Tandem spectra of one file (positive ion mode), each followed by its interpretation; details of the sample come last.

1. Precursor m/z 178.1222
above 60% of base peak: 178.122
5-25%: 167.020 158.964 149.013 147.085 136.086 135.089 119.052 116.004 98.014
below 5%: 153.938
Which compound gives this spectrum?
Ion formula probably C11H16NO+. This scan alone may not settle the call. tR 9.9 min.

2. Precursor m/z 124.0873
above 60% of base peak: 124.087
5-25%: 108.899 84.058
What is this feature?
Ion formula probably C6H10N3+. This scan alone may not settle the call. tR 9.9 min.

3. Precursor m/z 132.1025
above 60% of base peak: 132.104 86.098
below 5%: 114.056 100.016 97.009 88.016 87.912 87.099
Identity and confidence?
Losses from the precursor: CH2O2 to 86.098. Fragments with one fitting formula: 86.098 C5H12N+. Possible markers: 86.098 (leucine or isoleucine immonium). Formula candidates: C6H14NO2+ 0.58. If right, neutral C6H13NO2, [M+H]+. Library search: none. tR 9.5 min.

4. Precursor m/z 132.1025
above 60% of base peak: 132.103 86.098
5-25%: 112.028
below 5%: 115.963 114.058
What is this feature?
Ion formula C6H14NO2+; adduct and structure open. This scan alone may not settle the call. tR 9.6 min.

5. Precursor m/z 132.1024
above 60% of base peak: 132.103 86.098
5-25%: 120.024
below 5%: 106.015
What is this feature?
Ion formula C6H14NO2+; adduct and structure open. This scan alone may not settle the call. tR 10.2 min.

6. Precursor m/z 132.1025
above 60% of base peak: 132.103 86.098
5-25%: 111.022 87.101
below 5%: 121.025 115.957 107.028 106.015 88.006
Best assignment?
Ion formula C6H14NO2+; adduct and structure open. This scan alone may not settle the call. tR 10.2 min.

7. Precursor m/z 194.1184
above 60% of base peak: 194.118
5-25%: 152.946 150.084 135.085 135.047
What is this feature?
Ion formula C11H16NO2+; adduct and structure open. This scan alone may not settle the call. tR 9.8 min.

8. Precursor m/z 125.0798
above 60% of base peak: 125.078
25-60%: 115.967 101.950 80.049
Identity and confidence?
Likely inorganic or metal-containing ion. This scan alone may not settle the call. Confidence 0.73. tR 9.9 min.

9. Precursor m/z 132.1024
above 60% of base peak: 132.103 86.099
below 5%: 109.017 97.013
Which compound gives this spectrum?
Ion formula C6H14NO2+; adduct and structure open. This scan alone may not settle the call. tR 9.7 min.

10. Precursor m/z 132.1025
above 60% of base peak: 132.103 [C6H14NO2+ precursor]
25-60%: 86.098 [C5H12N+ (CH2O2 lost)]
below 5%: 121.035 112.032 111.024 109.019 107.016 101.010 90.905
Best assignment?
Ion C6H14NO2+, likely [M+H]+ of C6H13NO2; structure open. Class: Carboxylic acids and derivatives. This scan alone may not settle the call. Confidence 0.89. tR 10.1 min.
Candidates for C6H13NO2 [M+H]+, with the chance of each: 0.30 Isoleucine, CCC(C)C(N)C(=O)O; 0.04 Leucine, CC(C)CC(N)C(=O)O; 0.66 other

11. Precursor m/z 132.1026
above 60% of base peak: 132.102 [C6H14NO2+ precursor] 86.097 [C5H12N+ (CH2O2 lost)]
5-25%: 97.009
below 5%: 121.035 113.021 98.009 87.107
Best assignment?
Ion C6H14NO2+, likely [M+H]+ of C6H13NO2; structure open. Class: Carboxylic acids and derivatives. This scan alone may not settle the call. Confidence 0.93. tR 10.2 min.
Candidates for C6H13NO2 [M+H]+, with the chance of each: 0.47 Leucine, CC(C)CC(N)C(=O)O; 0.06 Isoleucine, CCC(C)C(N)C(=O)O; 0.47 other

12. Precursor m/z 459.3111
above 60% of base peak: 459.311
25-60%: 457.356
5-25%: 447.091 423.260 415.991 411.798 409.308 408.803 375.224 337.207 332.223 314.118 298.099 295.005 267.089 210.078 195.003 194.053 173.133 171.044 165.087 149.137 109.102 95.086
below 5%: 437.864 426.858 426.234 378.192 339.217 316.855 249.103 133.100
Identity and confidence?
Fragments with one fitting formula: 109.102 C8H13+, 95.086 C7H11+. No confident formula. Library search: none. tR 9.8 min.

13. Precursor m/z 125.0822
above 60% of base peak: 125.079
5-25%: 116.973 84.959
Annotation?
Likely inorganic or metal-containing ion. This scan alone may not settle the call. Confidence 0.74. tR 10.0 min.

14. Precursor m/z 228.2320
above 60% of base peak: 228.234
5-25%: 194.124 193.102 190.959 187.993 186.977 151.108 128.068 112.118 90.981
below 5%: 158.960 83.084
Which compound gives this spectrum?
Ion formula C14H30NO+; adduct and structure open. This scan alone may not settle the call. tR 9.8 min.

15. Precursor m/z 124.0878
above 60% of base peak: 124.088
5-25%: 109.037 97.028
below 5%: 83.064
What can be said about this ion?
Ion formula probably C6H10N3+. This scan alone may not settle the call. tR 9.9 min.

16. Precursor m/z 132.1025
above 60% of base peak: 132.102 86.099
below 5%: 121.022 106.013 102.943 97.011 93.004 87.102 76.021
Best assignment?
Ion formula C6H14NO2+; adduct and structure open. This scan alone may not settle the call. tR 10.1 min.

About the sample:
Acquired on: maXis
Study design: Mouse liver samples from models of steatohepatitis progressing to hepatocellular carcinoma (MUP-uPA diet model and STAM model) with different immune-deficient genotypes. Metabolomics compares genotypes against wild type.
Run type: blank
Data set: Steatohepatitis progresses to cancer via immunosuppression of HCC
